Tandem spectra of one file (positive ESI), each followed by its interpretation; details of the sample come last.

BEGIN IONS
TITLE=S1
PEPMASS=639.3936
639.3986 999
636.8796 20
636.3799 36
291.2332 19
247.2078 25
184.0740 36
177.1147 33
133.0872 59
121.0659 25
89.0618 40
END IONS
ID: Fragments with one fitting formula: 89.0618 C4H9O2+. Elutes at 7.1 min.

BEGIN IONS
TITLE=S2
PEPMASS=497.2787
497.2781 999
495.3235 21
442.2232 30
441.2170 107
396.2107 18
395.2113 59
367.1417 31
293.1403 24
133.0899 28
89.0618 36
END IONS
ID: Neutral losses: C4H8 to 441.2170. Fragments with one fitting formula: 89.0618 C4H9O2+. Elutes at 7.7 min.

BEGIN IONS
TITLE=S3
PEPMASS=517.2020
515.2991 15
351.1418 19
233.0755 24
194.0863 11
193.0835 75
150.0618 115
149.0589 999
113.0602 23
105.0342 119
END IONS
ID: Ion formula probably C27H33O10+. Another ion of the same compound would help confirm this. (p = 0.62). Elutes at 6.5 min.
Peak formulas, by exact mass: 149.0589 C9H9O2+; 105.0342 C7H5O+

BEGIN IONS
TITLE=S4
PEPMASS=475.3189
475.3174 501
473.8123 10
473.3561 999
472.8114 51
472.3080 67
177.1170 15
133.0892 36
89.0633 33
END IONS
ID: Ion formula probably C27H43N2O5+. The call may need more than this one scan. Much of the strong signal is not assigned to this ion. Elutes at 7.2 min.

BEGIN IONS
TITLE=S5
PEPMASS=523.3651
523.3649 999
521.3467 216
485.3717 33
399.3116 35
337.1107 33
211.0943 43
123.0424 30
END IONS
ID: Ion formula probably C28H52NaO7+. This scan alone may not settle the call. Elutes at 8.6 min.

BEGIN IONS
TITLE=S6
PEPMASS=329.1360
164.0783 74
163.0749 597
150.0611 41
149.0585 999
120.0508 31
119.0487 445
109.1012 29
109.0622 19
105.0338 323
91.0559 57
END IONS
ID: [M+H]+ of C19H20O5; best candidate, uncertain: 2-(2-benzoyloxyethoxy)ethyl 4-methylbenzoate, Cc1ccc(C(=O)OCCOCCOC(=O)c2ccccc2)cc1. Likely class: Benzene and substituted derivatives. This scan alone may not settle the call. (p = 0.55). Elutes at 6.4 min.
Peak formulas, by exact mass: 163.0749 C10H11O2+; 149.0585 C9H9O2+; 119.0487 C8H7O+; 105.0338 C7H5O+; 91.0559 C7H7+
Structure candidates for C19H20O5 [M+H]+, most likely first: 55% 2-(2-benzoyloxyethoxy)ethyl 4-methylbenzoate, Cc1ccc(C(=O)OCCOCCOC(=O)c2ccccc2)cc1; 45% none of these

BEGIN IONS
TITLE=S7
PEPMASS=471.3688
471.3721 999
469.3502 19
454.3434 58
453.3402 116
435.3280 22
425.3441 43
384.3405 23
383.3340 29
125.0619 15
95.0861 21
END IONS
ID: Neutral losses: NH3 to 454.3434. Tentative formulas, best first: C28H47N4O2+ (86% of fragment height). If C28H47N4O2+: assigned ions: 454.3434 C28H44N3O2+, 384.3405 C25H42N3+, 125.0619 C7H9O2+, 95.0861 C7H11+. Elutes at 7.8 min.

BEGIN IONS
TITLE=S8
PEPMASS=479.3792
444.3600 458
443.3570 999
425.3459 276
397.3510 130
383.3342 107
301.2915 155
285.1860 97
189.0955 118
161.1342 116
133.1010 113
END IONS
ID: Ion formula probably C29H51O5+. The call may need more than this one scan. (p = 0.64). Elutes at 8.1 min.
Peak formulas, by exact mass: 443.3570 C29H47O3+ (loss of 2 H2O); 425.3459 C29H45O2+ (loss of 3 H2O); 397.3510 C28H45O+ (loss of CH6O4); 383.3342 C27H43O+ (loss of C2H8O4); 301.2915 C22H37+; 161.1342 C12H17+; 133.1010 C10H13+

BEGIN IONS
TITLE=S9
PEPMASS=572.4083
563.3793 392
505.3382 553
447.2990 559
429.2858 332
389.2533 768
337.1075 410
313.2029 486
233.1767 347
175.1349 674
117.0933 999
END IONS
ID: Fragments with one fitting formula: 117.0933 C6H13O2+. Elutes at 8.1 min.

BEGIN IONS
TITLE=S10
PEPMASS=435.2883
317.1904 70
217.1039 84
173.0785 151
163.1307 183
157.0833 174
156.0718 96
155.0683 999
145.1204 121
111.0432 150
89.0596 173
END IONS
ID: Fragments with one fitting formula: 89.0596 C4H9O2+. Elutes at 6.7 min.

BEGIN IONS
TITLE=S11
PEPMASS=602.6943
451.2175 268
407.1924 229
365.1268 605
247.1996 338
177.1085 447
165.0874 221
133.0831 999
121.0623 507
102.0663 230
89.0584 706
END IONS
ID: Fragments with one fitting formula: 89.0584 C4H9O2+. Elutes at 6.9 min.

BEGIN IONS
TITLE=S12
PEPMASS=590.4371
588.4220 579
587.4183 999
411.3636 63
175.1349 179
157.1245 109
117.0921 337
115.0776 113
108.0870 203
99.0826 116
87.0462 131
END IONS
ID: Fragments with one fitting formula: 157.1245 C9H17O2+, 115.0776 C6H11O2+, 99.0826 C6H11O+, 87.0462 C4H7O2+. Tentative formulas, best first: C30H60N3O8+ (82% of fragment height). Elutes at 8.3 min.

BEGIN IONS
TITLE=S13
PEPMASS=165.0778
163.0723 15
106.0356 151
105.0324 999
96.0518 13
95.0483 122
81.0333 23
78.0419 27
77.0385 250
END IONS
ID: Tentative formulas, best first: C7H9N4O+ (72% of fragment height). Elutes at 6.7 min.

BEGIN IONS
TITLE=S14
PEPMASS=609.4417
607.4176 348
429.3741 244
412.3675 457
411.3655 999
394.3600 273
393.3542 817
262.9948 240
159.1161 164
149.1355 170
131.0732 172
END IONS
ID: Likely formula C35H60O8 ([M+H]+, ion C35H61O8+). Likely class: Steroids and steroid derivatives. This scan alone may not settle the call. (p = 0.81). Elutes at 8.2 min.
Peak formulas, by exact mass: 429.3741 C29H49O2+; 411.3655 C29H47O+; 159.1161 C12H15+

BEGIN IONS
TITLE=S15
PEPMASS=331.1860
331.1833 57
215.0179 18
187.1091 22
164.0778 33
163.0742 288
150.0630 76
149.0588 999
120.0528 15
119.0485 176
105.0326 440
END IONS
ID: Ion formula probably C18H28NaO4+. Another ion of the same compound would help confirm this. (p = 0.78). Elutes at 6.4 min.

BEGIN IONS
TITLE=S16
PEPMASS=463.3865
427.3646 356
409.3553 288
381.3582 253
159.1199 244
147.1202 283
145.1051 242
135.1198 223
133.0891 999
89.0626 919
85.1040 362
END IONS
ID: Neutral losses: 2 H2O to 427.3646, 3 H2O to 409.3553. Elutes at 7.3 min.

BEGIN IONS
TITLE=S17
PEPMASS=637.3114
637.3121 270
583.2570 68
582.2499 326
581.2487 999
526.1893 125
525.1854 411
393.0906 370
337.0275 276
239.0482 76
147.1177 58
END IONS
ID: Neutral losses: C4H8 to 581.2487. Tentative formulas, best first: C29H49O15+ (89% of fragment height). Elutes at 8.3 min.

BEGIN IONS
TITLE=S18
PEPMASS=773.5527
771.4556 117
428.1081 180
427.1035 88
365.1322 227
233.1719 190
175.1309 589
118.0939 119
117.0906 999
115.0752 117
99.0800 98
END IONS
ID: Ion formula probably C39H81O14+. This scan alone may not settle the call. Elutes at 6.6 min.

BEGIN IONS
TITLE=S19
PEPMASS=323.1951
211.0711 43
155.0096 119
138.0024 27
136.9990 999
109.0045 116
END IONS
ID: [M+H]+ of C15H31O5P, probably butyl 3-dibutoxyphosphorylpropanoate, CCCCOC(=O)CCP(=O)(OCCCC)OCCCC. Likely class: Organic phosphonic acids and derivatives. (p = 0.72). Elutes at 6.5 min.
Peak formulas, by exact mass: 155.0096 C3H8O5P+; 136.9990 C3H6O4P+; 109.0045 C2H6O3P+
Structure candidates for C15H31O5P [M+H]+, most likely first: 72% butyl 3-dibutoxyphosphorylpropanoate, CCCCOC(=O)CCP(=O)(OCCCC)OCCCC; 28% none of these

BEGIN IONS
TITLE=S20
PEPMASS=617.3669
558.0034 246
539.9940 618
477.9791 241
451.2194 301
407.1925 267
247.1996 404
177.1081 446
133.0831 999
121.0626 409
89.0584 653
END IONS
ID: Fragments with one fitting formula: 89.0584 C4H9O2+. Elutes at 6.9 min.

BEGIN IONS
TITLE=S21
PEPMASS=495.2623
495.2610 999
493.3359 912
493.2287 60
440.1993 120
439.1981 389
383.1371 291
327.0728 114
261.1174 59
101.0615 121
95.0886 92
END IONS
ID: Neutral losses: C4H8 to 439.1981. Elutes at 8.0 min.

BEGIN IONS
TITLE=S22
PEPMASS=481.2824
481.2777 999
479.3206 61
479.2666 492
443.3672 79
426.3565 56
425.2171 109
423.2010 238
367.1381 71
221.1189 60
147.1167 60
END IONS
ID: Neutral losses: C4H8 to 425.2171. Tentative formulas, best first: C26H41O8+ (53% of fragment height). Elutes at 8.2 min.

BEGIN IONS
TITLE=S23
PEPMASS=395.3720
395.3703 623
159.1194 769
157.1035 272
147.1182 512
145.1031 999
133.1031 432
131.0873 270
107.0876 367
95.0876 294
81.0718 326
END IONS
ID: Ion formula probably C29H47+. Likely class: Steroids and steroid derivatives. This scan alone may not settle the call. (p = 0.84). Elutes at 7.8 min.
Peak formulas, by exact mass: 395.3703 precursor; 157.1035 C12H13+; 147.1182 C11H15+; 145.1031 C11H13+; 133.1031 C10H13+; 131.0873 C10H11+; 107.0876 C8H11+; 95.0876 C7H11+; 81.0718 C6H9+
Structure candidates, most likely first: 13% Ikshusterol, CCC(CCC(C)C1CCC2C3C(O)C=C4CC(O)CCC4(C)C3CCC12C)C(C)C as [M+H-2H2O]+; 3% Stigmast-4-ene-3,6-diol, CCC(CCC(C)C1CCC2C3CC(O)C4=CC(O)CCC4(C)C3CCC12C)C(C)C as [M+H-2H2O]+; 3% CCC(CCC(C)C1CCC2C3C=CC4=CC=CCC4(C)C3CCC12C)C(C)C as [M+H]+; 81% none of these

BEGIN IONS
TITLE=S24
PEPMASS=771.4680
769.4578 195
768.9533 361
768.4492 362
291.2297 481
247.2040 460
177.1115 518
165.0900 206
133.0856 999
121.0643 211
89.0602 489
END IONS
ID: Fragments with one fitting formula: 89.0602 C4H9O2+. Elutes at 6.9 min.

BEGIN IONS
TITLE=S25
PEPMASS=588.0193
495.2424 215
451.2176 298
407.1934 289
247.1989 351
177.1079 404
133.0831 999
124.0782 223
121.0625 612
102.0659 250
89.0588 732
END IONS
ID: Fragments with one fitting formula: 89.0588 C4H9O2+. Elutes at 6.9 min.

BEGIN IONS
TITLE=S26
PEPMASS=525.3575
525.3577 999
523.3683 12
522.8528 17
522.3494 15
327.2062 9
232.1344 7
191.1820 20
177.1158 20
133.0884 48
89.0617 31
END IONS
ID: Fragments with one fitting formula: 89.0617 C4H9O2+. Elutes at 7.6 min.

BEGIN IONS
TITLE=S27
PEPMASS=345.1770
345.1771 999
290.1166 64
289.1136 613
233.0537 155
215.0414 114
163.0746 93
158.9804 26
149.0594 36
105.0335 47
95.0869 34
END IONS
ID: Ion formula probably C15H31NaO5P+. This scan alone may not settle the call. Elutes at 6.5 min.

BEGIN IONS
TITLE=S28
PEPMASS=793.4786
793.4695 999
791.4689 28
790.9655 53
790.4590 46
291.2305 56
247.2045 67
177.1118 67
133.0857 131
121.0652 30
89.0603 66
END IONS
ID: Fragments with one fitting formula: 89.0603 C4H9O2+. Elutes at 6.9 min.

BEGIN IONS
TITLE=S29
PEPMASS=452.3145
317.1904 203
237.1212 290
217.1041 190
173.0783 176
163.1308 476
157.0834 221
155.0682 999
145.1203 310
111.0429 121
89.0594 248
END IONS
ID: Fragments with one fitting formula: 89.0594 C4H9O2+. Elutes at 6.7 min.

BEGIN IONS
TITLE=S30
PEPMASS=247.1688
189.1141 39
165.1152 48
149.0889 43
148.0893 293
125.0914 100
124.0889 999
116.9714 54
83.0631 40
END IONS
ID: Ion formula probably C12H19N6+. (p = 0.74). Elutes at 8.6 min.
Peak formulas, by exact mass: 165.1152 C8H13N4+ (loss of C4H6N2); 148.0893 C8H10N3+ (loss of C4H9N3); 124.0889 C6H10N3+

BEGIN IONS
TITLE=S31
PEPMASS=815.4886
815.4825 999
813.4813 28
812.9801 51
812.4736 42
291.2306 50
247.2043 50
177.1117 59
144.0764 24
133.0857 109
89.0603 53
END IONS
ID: Fragments with one fitting formula: 89.0603 C4H9O2+. Elutes at 6.9 min.

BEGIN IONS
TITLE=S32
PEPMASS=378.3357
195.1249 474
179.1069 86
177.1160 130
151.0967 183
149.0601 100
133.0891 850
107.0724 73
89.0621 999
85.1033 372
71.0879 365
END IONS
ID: Fragments with one fitting formula: 85.1033 C6H13+. Elutes at 7.4 min.

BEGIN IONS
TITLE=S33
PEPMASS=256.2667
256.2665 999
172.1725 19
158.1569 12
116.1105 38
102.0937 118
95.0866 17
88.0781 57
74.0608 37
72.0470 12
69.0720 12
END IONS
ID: Composition C16H34NO+; not identified further. This scan alone may not settle the call. Elutes at 7.8 min.

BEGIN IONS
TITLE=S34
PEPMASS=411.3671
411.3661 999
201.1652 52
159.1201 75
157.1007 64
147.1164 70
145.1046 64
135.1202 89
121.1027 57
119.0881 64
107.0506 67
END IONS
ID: Composition C29H47O+; not identified further. This scan alone may not settle the call. Elutes at 7.9 min.

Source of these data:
Acquired on: maXis
Study design: Test of swab sampling for the International Space Station project. Swabs were loaded at different dose levels and compared with transfer controls, plate blanks and pooled QC samples.
Material: swab
Data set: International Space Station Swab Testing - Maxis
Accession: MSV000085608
